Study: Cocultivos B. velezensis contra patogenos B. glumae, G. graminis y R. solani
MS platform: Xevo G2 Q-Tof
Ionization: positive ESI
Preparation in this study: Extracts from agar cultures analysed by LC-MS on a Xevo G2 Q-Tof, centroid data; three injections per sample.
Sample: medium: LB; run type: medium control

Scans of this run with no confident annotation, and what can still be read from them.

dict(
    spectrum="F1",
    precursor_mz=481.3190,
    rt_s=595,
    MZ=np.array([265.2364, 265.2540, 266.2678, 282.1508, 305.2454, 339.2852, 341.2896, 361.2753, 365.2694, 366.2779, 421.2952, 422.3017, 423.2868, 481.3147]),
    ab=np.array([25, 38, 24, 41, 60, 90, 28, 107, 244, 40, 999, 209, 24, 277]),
    ion=["", "", "", "", "", "", "", "", "C20H38NaO4+", "", "C23H42NaO5+ (loss of C2H4O2)", "", "", "precursor"]
)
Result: [M+Na]+ of C25H46O7; a weak lead is CCCCCCCCCCCCCCCC(CC(=O)OC(CO)COC(C)=O)OC(C)=O or something close to it. Confidence 0.51.
Chance of each structure for C25H46O7 [M+Na]+: CCCCCCCCCCCCCCCC(CC(=O)OC(CO)COC(C)=O)OC(C)=O 16%; other 84%

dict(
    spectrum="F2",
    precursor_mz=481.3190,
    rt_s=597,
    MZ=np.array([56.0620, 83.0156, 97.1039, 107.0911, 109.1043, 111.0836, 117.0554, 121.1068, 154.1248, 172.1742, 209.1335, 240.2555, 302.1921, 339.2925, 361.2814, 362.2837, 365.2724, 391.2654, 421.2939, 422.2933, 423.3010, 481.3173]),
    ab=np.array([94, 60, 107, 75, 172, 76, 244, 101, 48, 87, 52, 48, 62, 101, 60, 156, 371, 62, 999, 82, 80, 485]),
    ion=["", "", "", "", "", "", "C5H9O3+", "", "", "", "C16H17+", "", "", "C21H39O3+", "", "C23H38O3+•", "C22H37O4+", "", "C23H42NaO5+ (loss of C2H4O2)", "", "", "precursor"]
)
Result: C25H46NaO7+; most likely C25H46O7 as [M+Na]+. No structure assigned. A better scan would help confirm this. Confidence 0.89.
Chance of each structure for C25H46O7 [M+Na]+: CCCCCCCCCCCCCCCC(CC(=O)OC(CO)COC(C)=O)OC(C)=O 13%; other 87%

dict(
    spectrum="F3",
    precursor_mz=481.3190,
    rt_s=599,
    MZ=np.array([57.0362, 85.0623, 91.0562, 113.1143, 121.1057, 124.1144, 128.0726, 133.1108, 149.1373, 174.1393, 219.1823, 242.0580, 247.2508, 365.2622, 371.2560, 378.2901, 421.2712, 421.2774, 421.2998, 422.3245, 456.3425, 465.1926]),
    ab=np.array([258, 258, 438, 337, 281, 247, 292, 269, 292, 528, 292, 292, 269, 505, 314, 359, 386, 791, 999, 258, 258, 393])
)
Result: Tentative composition C25H46NaO7+. A better scan would help confirm this.

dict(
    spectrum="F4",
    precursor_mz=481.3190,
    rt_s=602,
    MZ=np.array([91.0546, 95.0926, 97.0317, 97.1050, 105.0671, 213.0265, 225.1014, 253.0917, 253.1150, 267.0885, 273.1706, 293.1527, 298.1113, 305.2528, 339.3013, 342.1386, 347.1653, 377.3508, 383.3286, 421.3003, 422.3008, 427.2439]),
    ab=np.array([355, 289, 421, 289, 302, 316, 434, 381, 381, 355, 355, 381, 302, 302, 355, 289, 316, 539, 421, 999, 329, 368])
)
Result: Tentative composition C25H46NaO7+. A better scan would help confirm this.

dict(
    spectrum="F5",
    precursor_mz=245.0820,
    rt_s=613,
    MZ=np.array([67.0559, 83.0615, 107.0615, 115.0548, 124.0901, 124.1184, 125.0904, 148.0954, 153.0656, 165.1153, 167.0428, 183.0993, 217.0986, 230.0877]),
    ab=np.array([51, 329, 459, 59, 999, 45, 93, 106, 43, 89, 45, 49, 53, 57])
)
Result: Low-mass fragments fit 115.0548 C9H7+, 107.0615 C6H7N2+, 83.0615 C4H7N2+. No formula scored well. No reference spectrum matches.

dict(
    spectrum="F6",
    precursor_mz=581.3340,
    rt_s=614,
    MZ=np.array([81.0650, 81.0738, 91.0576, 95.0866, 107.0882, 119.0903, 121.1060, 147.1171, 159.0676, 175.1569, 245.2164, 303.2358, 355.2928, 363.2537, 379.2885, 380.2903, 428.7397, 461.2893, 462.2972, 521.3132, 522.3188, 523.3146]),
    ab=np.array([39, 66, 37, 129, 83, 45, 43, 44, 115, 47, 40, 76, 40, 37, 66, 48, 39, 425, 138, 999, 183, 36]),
    ion=["", "", "", "C7H11+", "", "", "", "C11H15+", "", "", "", "", "", "", "C23H39O4+", "", "", "C25H42NaO6+", "C25H43NaO6+•", "C27H46NaO8+ (loss of C2H4O2)", "", ""]
)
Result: Tentative composition C29H50NaO10+. Confidence 0.60.

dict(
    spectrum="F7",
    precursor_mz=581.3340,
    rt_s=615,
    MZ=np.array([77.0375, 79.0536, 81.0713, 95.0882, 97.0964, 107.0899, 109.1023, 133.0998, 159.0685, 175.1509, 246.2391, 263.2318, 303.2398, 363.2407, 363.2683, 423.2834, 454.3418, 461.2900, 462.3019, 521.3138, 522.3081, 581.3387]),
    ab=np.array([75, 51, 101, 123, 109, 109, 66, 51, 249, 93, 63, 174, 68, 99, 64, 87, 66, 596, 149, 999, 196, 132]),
    ion=["", "", "C6H9+", "", "", "", "C8H13+", "", "", "", "", "", "", "C18H35O7+", "", "", "", "C25H42NaO6+", "C27H42O6+•", "", "", "precursor"]
)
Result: Tentative composition C29H50NaO10+. Confidence 0.58.

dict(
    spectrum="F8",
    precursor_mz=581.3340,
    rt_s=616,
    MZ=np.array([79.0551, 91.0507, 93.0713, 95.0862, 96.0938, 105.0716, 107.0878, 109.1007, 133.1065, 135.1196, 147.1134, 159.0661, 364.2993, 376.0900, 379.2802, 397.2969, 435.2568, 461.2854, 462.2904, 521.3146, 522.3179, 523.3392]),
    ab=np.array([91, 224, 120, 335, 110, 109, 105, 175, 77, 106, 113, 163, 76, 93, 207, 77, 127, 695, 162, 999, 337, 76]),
    ion=["C6H7+", "", "C7H9+", "C7H11+", "", "C8H9+", "", "", "", "", "", "C7H11O4+", "", "", "", "", "", "", "", "", "", ""]
)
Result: C29H50NaO10+; most likely C29H50O10 as [M+Na]+. No structure assigned. A better scan would help confirm this. Confidence 0.93.

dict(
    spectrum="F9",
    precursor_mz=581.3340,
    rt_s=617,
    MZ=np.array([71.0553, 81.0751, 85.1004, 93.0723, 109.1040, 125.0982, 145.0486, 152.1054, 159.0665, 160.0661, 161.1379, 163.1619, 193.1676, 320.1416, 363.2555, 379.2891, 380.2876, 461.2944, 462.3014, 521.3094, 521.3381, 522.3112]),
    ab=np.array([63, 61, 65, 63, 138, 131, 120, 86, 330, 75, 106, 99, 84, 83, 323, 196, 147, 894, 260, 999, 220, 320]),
    ion=["", "", "", "", "", "", "C4H10NaO4+", "", "C7H11O4+", "", "", "", "", "", "C22H35O4+", "", "", "C27H41O6+", "C27H42O6+•", "", "C26H49O10+ (loss of C3HNa)", ""]
)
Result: C29H50NaO10+; most likely C29H50O10 as [M+Na]+. No structure assigned. A better scan would help confirm this. Confidence 0.92.

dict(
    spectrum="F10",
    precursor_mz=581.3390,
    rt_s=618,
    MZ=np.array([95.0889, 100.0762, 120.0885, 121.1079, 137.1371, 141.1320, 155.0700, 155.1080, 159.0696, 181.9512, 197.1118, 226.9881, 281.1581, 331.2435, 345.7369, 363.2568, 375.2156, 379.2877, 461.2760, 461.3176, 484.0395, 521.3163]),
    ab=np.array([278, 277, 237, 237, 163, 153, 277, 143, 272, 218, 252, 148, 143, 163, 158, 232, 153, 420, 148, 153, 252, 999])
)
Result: Neutral losses: C2H4O2 to 521.3163. Low-mass fragments fit 155.1080 C9H15O2+. No formula scored well. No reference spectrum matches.

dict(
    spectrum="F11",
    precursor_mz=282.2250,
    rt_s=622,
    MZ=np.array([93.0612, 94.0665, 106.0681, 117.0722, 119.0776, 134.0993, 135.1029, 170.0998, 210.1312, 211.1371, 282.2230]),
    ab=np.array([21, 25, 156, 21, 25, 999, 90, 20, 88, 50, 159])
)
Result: Tentative composition C20H28N+. A better scan would help confirm this. Some main peaks are unassigned, so the spectrum may be mixed.

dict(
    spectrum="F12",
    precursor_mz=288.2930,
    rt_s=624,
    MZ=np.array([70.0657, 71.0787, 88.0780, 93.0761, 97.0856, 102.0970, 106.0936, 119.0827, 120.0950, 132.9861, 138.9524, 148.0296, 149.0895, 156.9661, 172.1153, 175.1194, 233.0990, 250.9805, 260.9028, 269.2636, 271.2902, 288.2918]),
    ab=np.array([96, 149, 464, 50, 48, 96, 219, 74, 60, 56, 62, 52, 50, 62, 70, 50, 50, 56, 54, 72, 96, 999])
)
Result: Tentative composition C17H38NO2+. A better scan would help confirm this.

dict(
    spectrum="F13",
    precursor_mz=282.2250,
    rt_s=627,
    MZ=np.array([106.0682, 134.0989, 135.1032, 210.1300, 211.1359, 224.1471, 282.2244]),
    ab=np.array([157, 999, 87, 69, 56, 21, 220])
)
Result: Tentative composition C20H28N+. A better scan would help confirm this. Some main peaks are unassigned, so the spectrum may be mixed.

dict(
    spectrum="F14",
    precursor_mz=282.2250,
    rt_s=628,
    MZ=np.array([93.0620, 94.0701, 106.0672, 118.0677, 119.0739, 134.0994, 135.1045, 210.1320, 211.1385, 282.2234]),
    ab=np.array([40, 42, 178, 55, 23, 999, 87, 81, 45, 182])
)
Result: Tentative composition C20H28N+. A better scan would help confirm this. Some main peaks are unassigned, so the spectrum may be mixed.

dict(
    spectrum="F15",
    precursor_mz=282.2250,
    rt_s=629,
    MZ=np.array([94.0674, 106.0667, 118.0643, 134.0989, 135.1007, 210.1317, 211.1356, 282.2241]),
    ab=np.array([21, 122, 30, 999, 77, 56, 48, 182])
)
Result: Tentative composition C20H28N+. A better scan would help confirm this. Some main peaks are unassigned, so the spectrum may be mixed.

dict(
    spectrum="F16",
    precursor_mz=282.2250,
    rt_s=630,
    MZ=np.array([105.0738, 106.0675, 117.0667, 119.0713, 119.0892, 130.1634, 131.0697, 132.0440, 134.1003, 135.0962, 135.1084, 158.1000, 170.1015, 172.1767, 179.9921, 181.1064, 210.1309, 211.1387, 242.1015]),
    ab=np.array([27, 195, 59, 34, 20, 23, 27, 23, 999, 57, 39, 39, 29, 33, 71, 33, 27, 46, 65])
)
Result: Tentative composition C20H28N+. A better scan would help confirm this. Some main peaks are unassigned, so the spectrum may be mixed.

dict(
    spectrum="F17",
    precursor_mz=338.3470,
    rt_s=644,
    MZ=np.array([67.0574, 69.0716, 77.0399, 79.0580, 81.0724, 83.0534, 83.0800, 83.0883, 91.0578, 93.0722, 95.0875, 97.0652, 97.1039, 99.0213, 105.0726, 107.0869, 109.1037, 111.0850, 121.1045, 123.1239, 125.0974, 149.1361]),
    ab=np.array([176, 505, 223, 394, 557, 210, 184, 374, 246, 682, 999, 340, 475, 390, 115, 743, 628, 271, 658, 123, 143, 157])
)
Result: Low-mass fragments fit 125.0974 C8H13O+, 107.0869 C8H11+, 77.0399 C6H5+. No formula scored well. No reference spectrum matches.

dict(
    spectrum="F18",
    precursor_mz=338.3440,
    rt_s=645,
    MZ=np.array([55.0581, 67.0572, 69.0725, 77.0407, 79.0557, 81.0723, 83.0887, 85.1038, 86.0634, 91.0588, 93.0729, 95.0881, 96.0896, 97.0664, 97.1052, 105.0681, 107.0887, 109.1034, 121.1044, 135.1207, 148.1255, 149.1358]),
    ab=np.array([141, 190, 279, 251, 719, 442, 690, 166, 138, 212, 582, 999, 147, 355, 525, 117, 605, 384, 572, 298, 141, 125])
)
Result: The ion is C22H44NO+. Some main peaks are unassigned, so the spectrum may be mixed.

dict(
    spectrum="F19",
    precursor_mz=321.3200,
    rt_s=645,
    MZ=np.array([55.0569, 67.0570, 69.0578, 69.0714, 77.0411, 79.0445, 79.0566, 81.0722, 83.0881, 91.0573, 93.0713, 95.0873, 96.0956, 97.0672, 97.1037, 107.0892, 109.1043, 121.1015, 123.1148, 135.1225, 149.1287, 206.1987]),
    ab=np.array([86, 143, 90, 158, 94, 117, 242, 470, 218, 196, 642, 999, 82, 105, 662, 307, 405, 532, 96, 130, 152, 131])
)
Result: Low-mass fragments fit 121.1015 C9H13+. No formula scored well. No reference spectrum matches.

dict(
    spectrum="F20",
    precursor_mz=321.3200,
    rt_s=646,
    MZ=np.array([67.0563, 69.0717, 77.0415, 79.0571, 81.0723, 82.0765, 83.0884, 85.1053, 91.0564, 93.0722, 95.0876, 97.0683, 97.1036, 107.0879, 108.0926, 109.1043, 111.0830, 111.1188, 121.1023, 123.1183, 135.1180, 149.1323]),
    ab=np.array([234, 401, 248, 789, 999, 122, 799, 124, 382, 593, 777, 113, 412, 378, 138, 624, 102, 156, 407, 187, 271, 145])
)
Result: Low-mass fragments fit 121.1023 C9H13+. No formula scored well. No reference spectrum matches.

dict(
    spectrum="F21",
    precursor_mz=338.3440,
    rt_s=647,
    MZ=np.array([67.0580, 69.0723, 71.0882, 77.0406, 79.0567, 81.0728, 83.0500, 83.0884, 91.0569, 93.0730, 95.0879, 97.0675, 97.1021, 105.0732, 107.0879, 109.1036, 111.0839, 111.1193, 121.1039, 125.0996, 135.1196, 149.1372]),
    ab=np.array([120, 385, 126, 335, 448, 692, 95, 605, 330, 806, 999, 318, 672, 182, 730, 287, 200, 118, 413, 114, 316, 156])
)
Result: The ion is C22H44NO+. Some main peaks are unassigned, so the spectrum may be mixed.

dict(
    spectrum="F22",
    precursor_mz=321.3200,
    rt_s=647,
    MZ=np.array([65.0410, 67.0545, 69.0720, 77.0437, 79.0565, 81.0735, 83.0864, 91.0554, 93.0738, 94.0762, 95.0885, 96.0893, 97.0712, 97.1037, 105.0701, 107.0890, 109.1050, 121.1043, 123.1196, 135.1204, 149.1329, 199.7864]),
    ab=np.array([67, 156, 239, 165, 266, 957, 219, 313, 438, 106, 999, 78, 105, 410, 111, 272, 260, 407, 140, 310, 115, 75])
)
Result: Low-mass fragments fit 105.0701 C8H9+, 91.0554 C7H7+, 83.0864 C6H11+, 67.0545 C5H7+. No formula scored well. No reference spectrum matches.
